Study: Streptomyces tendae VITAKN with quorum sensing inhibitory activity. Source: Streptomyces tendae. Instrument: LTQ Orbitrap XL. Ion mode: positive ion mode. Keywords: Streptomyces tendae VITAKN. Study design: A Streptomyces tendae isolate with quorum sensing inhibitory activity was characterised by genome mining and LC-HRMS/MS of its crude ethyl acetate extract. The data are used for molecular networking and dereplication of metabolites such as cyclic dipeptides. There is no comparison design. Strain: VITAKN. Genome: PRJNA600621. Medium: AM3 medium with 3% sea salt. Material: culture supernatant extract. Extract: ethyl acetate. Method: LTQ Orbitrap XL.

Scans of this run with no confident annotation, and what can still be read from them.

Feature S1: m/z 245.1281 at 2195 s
64.9486 ... 3
67.9320 ... 3
107.0239 ... 3
120.0803 ... 100 <C8H10N+>
129.9868 ... 3
130.0143 ... 4
130.0238 ... 3
131.0488 ... 3
139.1245 ... 3
158.9638 ... 3
177.1296 ... 3
200.1716 ... 4
200.2535 ... 11
213.0265 ... 3
213.8969 ... 3
217.1330 ... 94 <C13H17N2O+ (loss of CO)>
Assignment: Tentatively cyclo(L-Phe-D-Pro), O=C1NC(Cc2ccccc2)C(=O)N2CCCC12 or a related isomer (C14H16N2O2, [M+H]+). Class: Carboxylic acids and derivatives.
Candidates for C14H16N2O2 [M+H]+, with the chance of each: cyclo(L-Phe-D-Pro), O=C1NC(Cc2ccccc2)C(=O)N2CCCC12 (46%); other (54%)

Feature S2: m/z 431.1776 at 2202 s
200.2520 ... 1
362.9254 ... 1
374.1078 ... 3
375.1156 ... 7 <C22H19N2O2S+ (loss of C4H8)>
376.1192 ... 1
388.1235 ... 3
401.1310 ... 17 <C24H21N2O2S+ (loss of C2H6)>
402.1344 ... 3
412.3647 ... 1
415.1467 ... 100 <C25H23N2O2S+ (loss of CH4)>
415.1692 ... 1
416.1539 ... 90 <C25H24N2O2S+•>
417.1579 ... 16
431.1778 ... 19 <precursor>
Assignment: Tentatively CC(C)(C)c1ccc2oc(-c3ccc(-c4nc5cc(C(C)(C)C)ccc5o4)s3)nc2c1 (C26H26N2O2S, [M+H]+). Class: Benzoxazoles.
Candidates for C26H26N2O2S [M+H]+, with the chance of each: CC(C)(C)c1ccc2oc(-c3ccc(-c4nc5cc(C(C)(C)C)ccc5o4)s3)nc2c1 (59%); CC1(C)CCN2CCC(C)(C)c3c2c1cc1cc(-c2nc4ccccc4s2)c(=O)oc31 (5%); other (36%)

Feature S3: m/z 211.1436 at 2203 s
70.0647 ... 4
86.0961 ... 4 <C5H12N+>
127.0863 ... 2
130.0014 ... 2
130.0077 ... 3
130.0339 ... 2
130.0382 ... 2
136.1389 ... 2
138.1274 ... 13 <C9H16N+ (loss of C2H3NO2)>
139.0155 ... 2
155.1539 ... 16 <C9H19N2+ (loss of C2O2)>
166.1223 ... 9 <C10H16NO+ (loss of CH3NO)>
183.1488 ... 100 <C10H19N2O+ (loss of CO)>
194.1171 ... 19 <C11H16NO2+ (loss of NH3)>
197.0616 ... 2
200.2512 ... 4
200.2543 ... 6
Assignment: Likely formula C11H18N2O2 ([M+H]+, ion C11H19N2O2+). Class: Carboxylic acids and derivatives.

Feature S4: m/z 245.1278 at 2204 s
61.0005 ... 3
105.0644 ... 3
113.9662 ... 3
120.0803 ... 94 <C8H10N+>
130.0122 ... 4
130.0240 ... 3
130.0443 ... 4
136.9961 ... 3
146.8457 ... 3
175.9609 ... 3
177.8308 ... 3
200.1063 ... 4
200.2552 ... 15
217.1330 ... 100 <C13H17N2O+ (loss of CO)>
242.0266 ... 3
Assignment: Tentatively cyclo(L-Phe-D-Pro), O=C1NC(Cc2ccccc2)C(=O)N2CCCC12 or a related isomer (C14H16N2O2, [M+H]+). Class: Carboxylic acids and derivatives.
Candidates for C14H16N2O2 [M+H]+, with the chance of each: cyclo(L-Phe-D-Pro), O=C1NC(Cc2ccccc2)C(=O)N2CCCC12 (46%); other (54%)

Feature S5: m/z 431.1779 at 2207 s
129.0797 ... 3
130.0156 ... 6
177.8142 ... 4
200.2527 ... 8
200.2563 ... 12
213.8573 ... 3
288.0825 ... 4
299.0185 ... 3
319.9066 ... 3
344.6600 ... 3
362.9254 ... 14
374.1078 ... 5
374.2424 ... 3
375.1151 ... 7 <C22H19N2O2S+ (loss of C4H8)>
388.1245 ... 3
401.1311 ... 16 <C24H21N2O2S+ (loss of C2H6)>
412.3646 ... 5
413.3772 ... 5
415.1465 ... 100 <C25H23N2O2S+ (loss of CH4)>
416.1547 ... 87 <C25H24N2O2S+•>
417.1580 ... 19
431.1780 ... 17 <precursor>
Assignment: Tentatively CC(C)(C)c1ccc2oc(-c3ccc(-c4nc5cc(C(C)(C)C)ccc5o4)s3)nc2c1 (C26H26N2O2S, [M+H]+). Class: Benzoxazoles.
Candidates for C26H26N2O2S [M+H]+, with the chance of each: CC(C)(C)c1ccc2oc(-c3ccc(-c4nc5cc(C(C)(C)C)ccc5o4)s3)nc2c1 (56%); CC1(C)CCN2CCC(C)(C)c3c2c1cc1cc(-c2nc4ccccc4s2)c(=O)oc31 (5%); other (39%)

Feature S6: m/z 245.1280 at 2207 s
98.9665 ... 3
109.9486 ... 3
117.9016 ... 3
120.0804 ... 100 <C8H10N+>
130.0328 ... 3
130.0425 ... 3
130.0540 ... 3
131.0488 ... 3
188.0740 ... 3
189.8066 ... 3
192.9793 ... 3
200.2560 ... 15
217.1331 ... 90 <C13H17N2O+ (loss of CO)>
Assignment: Tentatively cyclo(L-Phe-D-Pro), O=C1NC(Cc2ccccc2)C(=O)N2CCCC12 or a related isomer (C14H16N2O2, [M+H]+). Class: Carboxylic acids and derivatives.
Candidates for C14H16N2O2 [M+H]+, with the chance of each: cyclo(L-Phe-D-Pro), O=C1NC(Cc2ccccc2)C(=O)N2CCCC12 (47%); other (53%)

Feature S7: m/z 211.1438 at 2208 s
63.9051 ... 2
67.0274 ... 2
70.0647 ... 3
72.0085 ... 2
86.0960 ... 6 <C5H12N+>
107.8821 ... 2
116.1256 ... 2
127.0860 ... 3
129.9876 ... 2
130.0221 ... 2
130.0263 ... 2
130.1338 ... 2
131.9004 ... 2
138.1272 ... 15 <C9H16N+ (loss of C2H3NO2)>
155.1537 ... 19 <C9H19N2+ (loss of C2O2)>
166.1220 ... 9 <C10H16NO+ (loss of CH3NO)>
176.1556 ... 2
183.1487 ... 100 <C10H19N2O+ (loss of CO)>
186.0944 ... 2
194.1170 ... 18 <C11H16NO2+ (loss of NH3)>
200.2552 ... 8
Assignment: Likely formula C11H18N2O2 ([M+H]+, ion C11H19N2O2+). Class: Carboxylic acids and derivatives.

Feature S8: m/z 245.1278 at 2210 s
72.0076 ... 3
90.0509 ... 3
120.0803 ... 100 <C8H10N+>
130.0276 ... 6
131.0486 ... 4
134.0485 ... 3
136.1397 ... 3
138.0566 ... 3
168.8436 ... 3
186.8471 ... 3
200.2534 ... 6
200.2567 ... 11
201.1275 ... 3
202.1012 ... 3
217.1330 ... 88 <C13H17N2O+ (loss of CO)>
242.0253 ... 4
242.0725 ... 3
Assignment: Tentatively cyclo(L-Phe-D-Pro), O=C1NC(Cc2ccccc2)C(=O)N2CCCC12 or a related isomer (C14H16N2O2, [M+H]+). Class: Carboxylic acids and derivatives.
Candidates for C14H16N2O2 [M+H]+, with the chance of each: cyclo(L-Phe-D-Pro), O=C1NC(Cc2ccccc2)C(=O)N2CCCC12 (46%); other (54%)

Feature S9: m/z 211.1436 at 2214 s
70.0647 ... 4
78.9178 ... 3
86.0959 ... 5 <C5H12N+>
112.9626 ... 3
118.8639 ... 2
127.0857 ... 3
130.0197 ... 3
130.0447 ... 3
138.1273 ... 15 <C9H16N+ (loss of C2H3NO2)>
155.1539 ... 17 <C9H19N2+ (loss of C2O2)>
166.1221 ... 10 <C10H16NO+ (loss of CH3NO)>
183.1487 ... 100 <C10H19N2O+ (loss of CO)>
194.1170 ... 22 <C11H16NO2+ (loss of NH3)>
200.2550 ... 12
Assignment: Likely formula C11H18N2O2 ([M+H]+, ion C11H19N2O2+).

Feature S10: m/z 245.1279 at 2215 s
58.0735 ... 4
64.9025 ... 4
72.9402 ... 4
89.0554 ... 4
103.0533 ... 4
120.0803 ... 100 <C8H10N+>
129.9893 ... 4
129.9908 ... 4
129.9965 ... 4
130.0044 ... 5
130.0153 ... 4
188.0715 ... 4
197.9207 ... 4
200.1065 ... 5 <C13H14NO+ (loss of CH3NO)>
200.1721 ... 4
200.2545 ... 19
217.1330 ... 91 <C13H17N2O+ (loss of CO)>
238.0880 ... 4
242.0260 ... 4
Assignment: Tentatively cyclo(L-Phe-D-Pro), O=C1NC(Cc2ccccc2)C(=O)N2CCCC12 or a related isomer (C14H16N2O2, [M+H]+). Class: Carboxylic acids and derivatives.
Candidates for C14H16N2O2 [M+H]+, with the chance of each: cyclo(L-Phe-D-Pro), O=C1NC(Cc2ccccc2)C(=O)N2CCCC12 (46%); other (54%)

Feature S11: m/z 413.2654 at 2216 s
101.9353 ... 4
112.8404 ... 4
129.9801 ... 4
130.0230 ... 5
130.0390 ... 5
141.0781 ... 5
146.9955 ... 4
164.0921 ... 4
175.8934 ... 4
177.8141 ... 5
189.0150 ... 7 <C8H6NaO4+>
192.1952 ... 4
200.2509 ... 10
200.2555 ... 20
207.8368 ... 4
222.8924 ... 4
230.0001 ... 4
242.0246 ... 6
292.3160 ... 4
301.1403 ... 100 <C16H22NaO4+>
323.1012 ... 4
396.3251 ... 10
Assignment: Ion formula probably C24H38NaO4+.
Candidates for C24H38O4 [M+Na]+, with the chance of each: Dioctyl Phthalate, CCCCCCCCOC(=O)c1ccccc1C(=O)OCCCCCCCC (30%); other (70%)

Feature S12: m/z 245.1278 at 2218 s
81.0060 ... 3
87.9623 ... 3
99.9570 ... 3
101.9553 ... 3
111.8494 ... 3
114.9608 ... 4
120.0804 ... 100 <C8H10N+>
129.9223 ... 3
130.0087 ... 4
130.0224 ... 5
130.0294 ... 4
130.0405 ... 4
130.0469 ... 4
131.0488 ... 3
154.0335 ... 3
183.1396 ... 3
200.1066 ... 7 <C13H14NO+ (loss of CH3NO)>
200.2523 ... 15
211.8797 ... 4
217.1331 ... 92 <C13H17N2O+ (loss of CO)>
228.1014 ... 4
242.0268 ... 5
Assignment: Tentatively cyclo(L-Phe-D-Pro), O=C1NC(Cc2ccccc2)C(=O)N2CCCC12 or a related isomer (C14H16N2O2, [M+H]+).
Candidates for C14H16N2O2 [M+H]+, with the chance of each: cyclo(L-Phe-D-Pro), O=C1NC(Cc2ccccc2)C(=O)N2CCCC12 (46%); other (54%)

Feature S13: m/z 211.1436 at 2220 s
58.0562 ... 2
70.0647 ... 7 <C4H8N+>
86.0960 ... 7 <C5H12N+>
94.0669 ... 2
103.9390 ... 2
129.8781 ... 2
130.0206 ... 4
130.0231 ... 2
130.0257 ... 2
130.0293 ... 3
130.0322 ... 3
138.1273 ... 16 <C9H16N+ (loss of C2H3NO2)>
155.1538 ... 20 <C9H19N2+ (loss of C2O2)>
166.1221 ... 10 <C10H16NO+ (loss of CH3NO)>
183.1488 ... 100 <C10H19N2O+ (loss of CO)>
194.1171 ... 23 <C11H16NO2+ (loss of NH3)>
198.0572 ... 2
200.2571 ... 11
203.9464 ... 2
Assignment: Likely formula C11H18N2O2 ([M+H]+, ion C11H19N2O2+). Class: Carboxylic acids and derivatives.

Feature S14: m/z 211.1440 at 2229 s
70.0648 ... 7 <C4H8N+>
70.0861 ... 3
86.0960 ... 7 <C5H12N+>
89.0024 ... 3
123.9321 ... 2
127.0861 ... 3
130.0260 ... 3
130.0360 ... 2
130.0399 ... 3
130.0526 ... 3
133.9785 ... 2
138.1274 ... 16 <C9H16N+ (loss of C2H3NO2)>
155.1539 ... 18 <C9H19N2+ (loss of C2O2)>
164.1332 ... 2
166.1224 ... 10 <C10H16NO+ (loss of CH3NO)>
170.0646 ... 2
183.1488 ... 100 <C10H19N2O+ (loss of CO)>
194.1172 ... 15 <C11H16NO2+ (loss of NH3)>
200.1729 ... 3
200.2557 ... 10
204.7950 ... 2
206.8089 ... 3
Assignment: Likely formula C11H18N2O2 ([M+H]+, ion C11H19N2O2+). Class: Carboxylic acids and derivatives.

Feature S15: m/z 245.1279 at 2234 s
79.0161 ... 4
120.0803 ... 100 <C8H10N+>
130.0043 ... 4
130.0071 ... 4
130.0312 ... 4
130.0422 ... 4
130.0515 ... 4
131.0488 ... 5 <C9H7O+>
136.1409 ... 5
177.8168 ... 4
200.1061 ... 7 <C13H14NO+ (loss of CH3NO)>
200.2552 ... 19
207.7858 ... 4
217.1330 ... 98 <C13H17N2O+ (loss of CO)>
242.0277 ... 4
Assignment: Tentatively cyclo(L-Phe-D-Pro), O=C1NC(Cc2ccccc2)C(=O)N2CCCC12 or a related isomer (C14H16N2O2, [M+H]+). Class: Carboxylic acids and derivatives.
Candidates for C14H16N2O2 [M+H]+, with the chance of each: cyclo(L-Phe-D-Pro), O=C1NC(Cc2ccccc2)C(=O)N2CCCC12 (46%); other (54%)

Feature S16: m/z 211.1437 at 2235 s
70.0647 ... 6 <C4H8N+>
72.0084 ... 3
86.0959 ... 6 <C5H12N+>
114.8778 ... 3
126.0238 ... 3
130.0127 ... 3
130.0217 ... 4
130.0290 ... 3
138.1273 ... 12 <C9H16N+ (loss of C2H3NO2)>
155.1539 ... 18 <C9H19N2+ (loss of C2O2)>
166.1222 ... 7 <C10H16NO+ (loss of CH3NO)>
167.1540 ... 4
173.9233 ... 3
179.8568 ... 3
183.1487 ... 100 <C10H19N2O+ (loss of CO)>
194.1171 ... 21 <C11H16NO2+ (loss of NH3)>
200.1712 ... 3
200.2536 ... 14
Assignment: Likely formula C11H18N2O2 ([M+H]+, ion C11H19N2O2+).

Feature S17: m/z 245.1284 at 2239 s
56.9797 ... 4
58.9424 ... 4
72.0076 ... 5 <C2H2NO2+>
107.9686 ... 4
108.1048 ... 4
120.0804 ... 100 <C8H10N+>
129.9883 ... 5
130.0007 ... 4
130.0073 ... 5
130.0202 ... 4
130.0828 ... 4
131.0488 ... 7 <C9H7O+>
144.0899 ... 4
200.1748 ... 5
200.2571 ... 21
206.0141 ... 5
217.1331 ... 97 <C13H17N2O+ (loss of CO)>
241.2370 ... 4
Assignment: Tentatively cyclo(L-Phe-D-Pro), O=C1NC(Cc2ccccc2)C(=O)N2CCCC12 or a related isomer (C14H16N2O2, [M+H]+). Class: Carboxylic acids and derivatives.
Candidates for C14H16N2O2 [M+H]+, with the chance of each: cyclo(L-Phe-D-Pro), O=C1NC(Cc2ccccc2)C(=O)N2CCCC12 (46%); other (54%)

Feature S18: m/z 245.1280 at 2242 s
65.0943 ... 4
99.9829 ... 4
100.9511 ... 3
120.0804 ... 100 <C8H10N+>
129.9288 ... 4
130.0071 ... 6
130.0244 ... 6
130.0327 ... 5
135.0714 ... 4
136.1397 ... 4
168.2081 ... 3
175.2281 ... 4
177.8150 ... 6
200.1063 ... 5 <C13H14NO+ (loss of CH3NO)>
200.2551 ... 16
217.1332 ... 85 <C13H17N2O+ (loss of CO)>
217.7860 ... 4
228.7455 ... 4
235.7397 ... 4
Assignment: Composition C14H17N2O2+; not identified further. A better scan would help confirm this.
Candidates for C14H16N2O2 [M+H]+, with the chance of each: cyclo(L-Phe-D-Pro), O=C1NC(Cc2ccccc2)C(=O)N2CCCC12 (35%); CC1C(=O)N2CCCC2C(=O)N1c1ccccc1 (7%); other (58%)

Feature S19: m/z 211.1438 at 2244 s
70.0648 ... 4
86.0959 ... 5 <C5H12N+>
97.1211 ... 3
98.0799 ... 3
106.1255 ... 3
127.0862 ... 6 <C6H11N2O+ (loss of C5H8O)>
129.9952 ... 3
130.0010 ... 4
130.0081 ... 4
130.0238 ... 6
130.0303 ... 3
130.0544 ... 4
138.1272 ... 11 <C9H16N+ (loss of C2H3NO2)>
151.0179 ... 3
151.8740 ... 3
155.1538 ... 17 <C9H19N2+ (loss of C2O2)>
166.1221 ... 5 <C10H16NO+ (loss of CH3NO)>
174.0402 ... 4
183.1487 ... 100 <C10H19N2O+ (loss of CO)>
194.1170 ... 20 <C11H16NO2+ (loss of NH3)>
198.0951 ... 3
200.2545 ... 15
Assignment: Likely formula C11H18N2O2 ([M+H]+, ion C11H19N2O2+).

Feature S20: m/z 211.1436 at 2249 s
70.0647 ... 7 <C4H8N+>
76.8758 ... 4
86.0960 ... 7 <C5H12N+>
104.9829 ... 4
130.0183 ... 4
130.0258 ... 4
130.0312 ... 5
130.0377 ... 5
130.0686 ... 4
138.1273 ... 15 <C9H16N+ (loss of C2H3NO2)>
155.1539 ... 19 <C9H19N2+ (loss of C2O2)>
166.1221 ... 9 <C10H16NO+ (loss of CH3NO)>
183.1487 ... 100 <C10H19N2O+ (loss of CO)>
194.1170 ... 26 <C11H16NO2+ (loss of NH3)>
200.2480 ... 5
200.2553 ... 16
Assignment: Likely formula C11H18N2O2 ([M+H]+, ion C11H19N2O2+). Class: Carboxylic acids and derivatives.

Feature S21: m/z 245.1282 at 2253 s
66.9277 ... 4
86.0488 ... 4
99.0941 ... 4
120.0805 ... 100 <C8H10N+>
122.8507 ... 4
129.9960 ... 4
130.0122 ... 4
130.0217 ... 6
130.0244 ... 4
130.0436 ... 5
132.1428 ... 4
137.1441 ... 4
151.0358 ... 4
187.1211 ... 4
200.1066 ... 5 <C13H14NO+ (loss of CH3NO)>
200.2527 ... 18
216.0509 ... 4
217.1332 ... 98 <C13H17N2O+ (loss of CO)>
242.0259 ... 6
Assignment: Composition C14H17N2O2+; not identified further. A better scan would help confirm this.
Candidates for C14H16N2O2 [M+H]+, with the chance of each: cyclo(L-Phe-D-Pro), O=C1NC(Cc2ccccc2)C(=O)N2CCCC12 (35%); CC1C(=O)N2CCCC2C(=O)N1c1ccccc1 (7%); other (58%)

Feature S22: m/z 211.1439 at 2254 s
64.8915 ... 4
70.0648 ... 4
86.0961 ... 8 <C5H12N+>
88.0298 ... 3
99.1143 ... 3
109.8560 ... 4
129.9058 ... 3
130.0033 ... 5
130.0081 ... 5
138.1275 ... 11 <C9H16N+ (loss of C2H3NO2)>
155.1540 ... 16 <C9H19N2+ (loss of C2O2)>
159.9730 ... 4
166.1225 ... 11 <C10H16NO+ (loss of CH3NO)>
167.8527 ... 4
183.1489 ... 100 <C10H19N2O+ (loss of CO)>
194.1172 ... 24 <C11H16NO2+ (loss of NH3)>
200.2543 ... 12
200.2579 ... 6
Assignment: Likely formula C11H18N2O2 ([M+H]+, ion C11H19N2O2+). Class: Carboxylic acids and derivatives.
